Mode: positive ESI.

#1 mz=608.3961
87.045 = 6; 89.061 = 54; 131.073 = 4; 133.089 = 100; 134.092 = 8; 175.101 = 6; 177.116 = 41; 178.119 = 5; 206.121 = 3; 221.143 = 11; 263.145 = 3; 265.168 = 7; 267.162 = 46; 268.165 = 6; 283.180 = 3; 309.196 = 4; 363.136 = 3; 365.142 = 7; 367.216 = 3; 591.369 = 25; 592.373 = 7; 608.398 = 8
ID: Neutral losses: NH3 to 591.369. By mass alone: 89.061 C4H9O2+, 87.045 C4H7O2+. No confident formula. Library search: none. Retention time: 3.4 min.

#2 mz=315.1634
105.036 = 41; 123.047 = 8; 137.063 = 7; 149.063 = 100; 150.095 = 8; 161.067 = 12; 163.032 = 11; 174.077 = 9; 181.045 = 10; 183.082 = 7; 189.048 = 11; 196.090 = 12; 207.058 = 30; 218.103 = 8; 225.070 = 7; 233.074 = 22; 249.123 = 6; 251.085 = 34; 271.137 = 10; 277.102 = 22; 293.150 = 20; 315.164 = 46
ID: Best ion formula, uncertain: C19H23O4+. A better scan would help confirm this. Some main peaks are unassigned, so the spectrum may be mixed. Retention time: 3.4 min.

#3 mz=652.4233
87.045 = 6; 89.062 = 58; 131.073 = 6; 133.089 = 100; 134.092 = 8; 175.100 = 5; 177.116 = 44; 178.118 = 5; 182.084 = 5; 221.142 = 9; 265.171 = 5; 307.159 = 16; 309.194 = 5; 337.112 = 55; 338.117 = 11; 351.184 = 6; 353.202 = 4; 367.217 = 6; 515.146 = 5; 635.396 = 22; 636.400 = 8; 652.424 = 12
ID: Neutral losses: NH3 to 635.396. Best ion formula, uncertain: C32H62NO12+. This spectrum alone may not be enough to confirm it. Retention time: 3.5 min.

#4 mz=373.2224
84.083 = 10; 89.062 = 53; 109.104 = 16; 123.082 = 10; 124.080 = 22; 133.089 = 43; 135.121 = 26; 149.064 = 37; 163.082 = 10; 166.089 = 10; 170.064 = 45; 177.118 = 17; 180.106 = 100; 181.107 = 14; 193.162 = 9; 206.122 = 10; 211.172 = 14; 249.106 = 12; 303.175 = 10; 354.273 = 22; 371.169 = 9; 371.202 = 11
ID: Neutral losses: C6H10O5 to 211.172. By mass alone: 123.082 C8H11O+, 84.083 C5H10N+. No confident formula. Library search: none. Retention time: 3.6 min.

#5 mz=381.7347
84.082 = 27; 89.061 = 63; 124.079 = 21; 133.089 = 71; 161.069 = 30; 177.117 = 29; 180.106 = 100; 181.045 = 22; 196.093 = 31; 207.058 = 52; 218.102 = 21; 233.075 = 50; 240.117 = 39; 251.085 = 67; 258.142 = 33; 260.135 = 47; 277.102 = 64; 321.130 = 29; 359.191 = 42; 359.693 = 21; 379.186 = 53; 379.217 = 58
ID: By mass alone: 89.061 C4H9O2+, 84.082 C5H10N+. No confident formula. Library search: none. Retention time: 3.6 min.

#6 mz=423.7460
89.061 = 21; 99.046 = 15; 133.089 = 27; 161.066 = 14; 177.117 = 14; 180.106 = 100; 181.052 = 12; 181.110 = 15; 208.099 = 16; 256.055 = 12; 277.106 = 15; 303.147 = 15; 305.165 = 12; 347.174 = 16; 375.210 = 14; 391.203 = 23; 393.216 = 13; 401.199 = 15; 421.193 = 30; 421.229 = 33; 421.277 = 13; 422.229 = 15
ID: By mass alone: 99.046 C5H7O2+, 89.061 C4H9O2+. No confident formula. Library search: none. Retention time: 3.6 min.

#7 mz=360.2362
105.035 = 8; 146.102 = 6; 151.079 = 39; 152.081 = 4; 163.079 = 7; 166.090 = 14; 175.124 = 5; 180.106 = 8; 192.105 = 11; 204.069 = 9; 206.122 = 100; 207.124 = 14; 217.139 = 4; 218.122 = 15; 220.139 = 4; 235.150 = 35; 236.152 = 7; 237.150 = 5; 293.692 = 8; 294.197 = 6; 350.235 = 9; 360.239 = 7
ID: Best ion formula, uncertain: C18H34NO6+. This spectrum alone may not be enough to confirm it. Some main peaks are unassigned, so the spectrum may be mixed. Retention time: 3.6 min.

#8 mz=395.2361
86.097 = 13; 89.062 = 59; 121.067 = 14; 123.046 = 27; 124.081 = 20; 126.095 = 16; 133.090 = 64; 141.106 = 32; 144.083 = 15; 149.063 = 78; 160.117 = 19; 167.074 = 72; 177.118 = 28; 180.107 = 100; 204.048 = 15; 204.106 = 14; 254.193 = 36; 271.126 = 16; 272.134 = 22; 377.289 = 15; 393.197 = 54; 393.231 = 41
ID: By mass alone: 86.097 C5H12N+. No confident formula. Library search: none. Retention time: 3.6 min.

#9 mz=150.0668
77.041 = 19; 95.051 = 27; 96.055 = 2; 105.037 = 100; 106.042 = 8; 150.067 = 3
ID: Ion C7H8N3O+, likely [M+H]+ of C7H7N3O; structure open. Some main peaks are unassigned, so the spectrum may be mixed. Retention time: 3.7 min.

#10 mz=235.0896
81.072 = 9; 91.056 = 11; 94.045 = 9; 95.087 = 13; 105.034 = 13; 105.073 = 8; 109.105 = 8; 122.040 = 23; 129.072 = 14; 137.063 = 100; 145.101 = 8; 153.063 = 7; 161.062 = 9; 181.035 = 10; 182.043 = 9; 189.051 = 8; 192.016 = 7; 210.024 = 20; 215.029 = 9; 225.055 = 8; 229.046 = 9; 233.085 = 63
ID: By mass alone: 95.087 C7H11+, 81.072 C6H9+. No confident formula. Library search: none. Retention time: 3.7 min.

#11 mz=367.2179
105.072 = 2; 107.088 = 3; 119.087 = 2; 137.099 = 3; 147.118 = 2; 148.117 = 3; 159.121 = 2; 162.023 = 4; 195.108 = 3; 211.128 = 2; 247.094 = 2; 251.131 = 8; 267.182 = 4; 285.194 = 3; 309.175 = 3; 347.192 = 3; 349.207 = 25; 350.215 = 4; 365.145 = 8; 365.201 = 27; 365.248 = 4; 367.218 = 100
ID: Neutral losses: H2O to 349.207. No confident formula. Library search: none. Retention time: 3.8 min.

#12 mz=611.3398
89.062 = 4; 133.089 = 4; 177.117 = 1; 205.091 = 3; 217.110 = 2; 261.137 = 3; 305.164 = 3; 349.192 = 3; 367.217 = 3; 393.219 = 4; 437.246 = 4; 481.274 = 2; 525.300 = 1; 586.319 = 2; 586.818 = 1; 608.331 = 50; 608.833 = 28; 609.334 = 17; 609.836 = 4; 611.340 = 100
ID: Best ion formula, uncertain: C33H47N4O7+. A better scan would help confirm this. Retention time: 3.8 min.

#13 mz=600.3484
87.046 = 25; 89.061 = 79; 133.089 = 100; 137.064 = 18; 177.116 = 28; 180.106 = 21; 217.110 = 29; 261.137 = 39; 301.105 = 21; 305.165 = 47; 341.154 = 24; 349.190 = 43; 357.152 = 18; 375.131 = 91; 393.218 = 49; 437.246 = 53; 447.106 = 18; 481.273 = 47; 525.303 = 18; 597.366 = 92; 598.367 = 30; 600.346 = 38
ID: By mass alone: 89.061 C4H9O2+. No confident formula. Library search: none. Retention time: 3.8 min.

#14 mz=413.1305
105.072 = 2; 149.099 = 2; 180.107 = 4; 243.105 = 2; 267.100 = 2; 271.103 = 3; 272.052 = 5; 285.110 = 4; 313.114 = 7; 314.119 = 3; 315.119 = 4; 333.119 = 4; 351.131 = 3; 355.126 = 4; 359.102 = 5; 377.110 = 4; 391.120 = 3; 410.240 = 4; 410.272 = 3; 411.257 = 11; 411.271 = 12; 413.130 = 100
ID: Neutral losses: 2 H2O to 377.110. No confident formula. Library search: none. Retention time: 3.8 min.

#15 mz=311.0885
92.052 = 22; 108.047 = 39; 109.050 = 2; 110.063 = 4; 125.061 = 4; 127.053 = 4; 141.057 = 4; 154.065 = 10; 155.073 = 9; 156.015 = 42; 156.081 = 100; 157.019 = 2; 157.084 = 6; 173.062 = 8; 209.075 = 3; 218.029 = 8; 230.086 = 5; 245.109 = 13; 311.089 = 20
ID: Candidate ion formulas, none certain: C14H19N2O2S2+ (score 0.30, explains 91%). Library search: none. Retention time: 3.9 min.

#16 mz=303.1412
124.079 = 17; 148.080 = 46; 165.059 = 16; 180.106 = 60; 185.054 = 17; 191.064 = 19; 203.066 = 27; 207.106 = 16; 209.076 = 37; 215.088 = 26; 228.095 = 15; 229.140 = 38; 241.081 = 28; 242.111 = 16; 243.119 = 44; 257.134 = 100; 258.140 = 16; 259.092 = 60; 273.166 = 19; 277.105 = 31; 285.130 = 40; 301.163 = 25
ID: Neutral losses: H2O to 285.130, CH2O2 to 257.134, C2H4O2 to 243.119, C2H2O3 to 229.140. No confident formula. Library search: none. Retention time: 3.9 min.

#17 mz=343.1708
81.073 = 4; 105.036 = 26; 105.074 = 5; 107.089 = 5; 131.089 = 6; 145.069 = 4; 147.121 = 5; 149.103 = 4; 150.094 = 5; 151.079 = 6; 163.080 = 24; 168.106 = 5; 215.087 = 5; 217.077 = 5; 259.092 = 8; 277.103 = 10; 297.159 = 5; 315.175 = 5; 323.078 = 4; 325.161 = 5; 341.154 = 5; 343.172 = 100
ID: Neutral losses: H2O to 325.161, CO to 315.175. Candidate ion formulas, none certain: C16H27N2O4S+ (score 0.16, explains 80%). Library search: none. Retention time: 3.9 min.

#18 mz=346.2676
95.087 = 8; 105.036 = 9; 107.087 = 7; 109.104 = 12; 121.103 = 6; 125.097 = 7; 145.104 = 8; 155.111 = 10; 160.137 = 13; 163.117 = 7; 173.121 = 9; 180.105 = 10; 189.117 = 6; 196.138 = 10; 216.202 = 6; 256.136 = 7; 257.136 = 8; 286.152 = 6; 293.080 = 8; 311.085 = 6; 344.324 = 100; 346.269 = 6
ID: By mass alone: 121.103 C9H13+, 107.087 C8H11+, 95.087 C7H11+. No confident formula. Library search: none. Retention time: 4.0 min.

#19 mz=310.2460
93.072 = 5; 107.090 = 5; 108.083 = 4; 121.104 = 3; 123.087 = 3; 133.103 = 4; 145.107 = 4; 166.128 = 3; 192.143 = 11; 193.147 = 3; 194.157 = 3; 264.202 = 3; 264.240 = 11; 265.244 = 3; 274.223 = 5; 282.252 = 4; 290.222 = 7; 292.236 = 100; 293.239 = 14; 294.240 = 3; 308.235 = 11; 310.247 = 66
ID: Neutral losses: H2O to 292.236, CH2O2 to 264.240. Candidate ion formulas, none certain: C17H32N3O2+ (score 0.25, explains 41%). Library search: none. Retention time: 4.1 min.

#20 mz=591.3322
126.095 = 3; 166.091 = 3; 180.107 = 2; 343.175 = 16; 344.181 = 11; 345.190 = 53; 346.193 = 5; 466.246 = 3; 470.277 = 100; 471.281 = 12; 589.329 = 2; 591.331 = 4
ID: Best ion formula, uncertain: C28H48N4NaO8+. Another ion of the same compound would help confirm this. Retention time: 4.2 min.

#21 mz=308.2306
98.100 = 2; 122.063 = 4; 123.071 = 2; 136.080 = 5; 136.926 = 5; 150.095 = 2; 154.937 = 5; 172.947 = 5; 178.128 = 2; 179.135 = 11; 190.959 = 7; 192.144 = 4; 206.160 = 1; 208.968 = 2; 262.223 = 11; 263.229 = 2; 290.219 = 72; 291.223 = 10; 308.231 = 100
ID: Neutral losses: H2O to 290.219, CH2O2 to 262.223. No confident formula. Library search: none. Retention time: 4.2 min.

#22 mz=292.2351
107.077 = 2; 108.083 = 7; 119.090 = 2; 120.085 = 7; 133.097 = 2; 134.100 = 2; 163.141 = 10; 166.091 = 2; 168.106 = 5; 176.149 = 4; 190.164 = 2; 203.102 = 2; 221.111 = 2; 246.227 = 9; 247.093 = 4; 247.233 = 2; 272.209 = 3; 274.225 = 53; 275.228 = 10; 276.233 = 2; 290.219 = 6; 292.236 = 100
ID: Neutral losses: H2O to 274.225. No confident formula. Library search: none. Retention time: 4.2 min.

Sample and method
Species: Homo sapiens
MS platform: impact
Study design: Untargeted LC-MS/MS metabolomics of human urine and stool samples from people with type 1 diabetes and non-diabetic controls, with normal or overweight status. The design supports comparing disease groups and body-weight groups.
Material: Urine
Method: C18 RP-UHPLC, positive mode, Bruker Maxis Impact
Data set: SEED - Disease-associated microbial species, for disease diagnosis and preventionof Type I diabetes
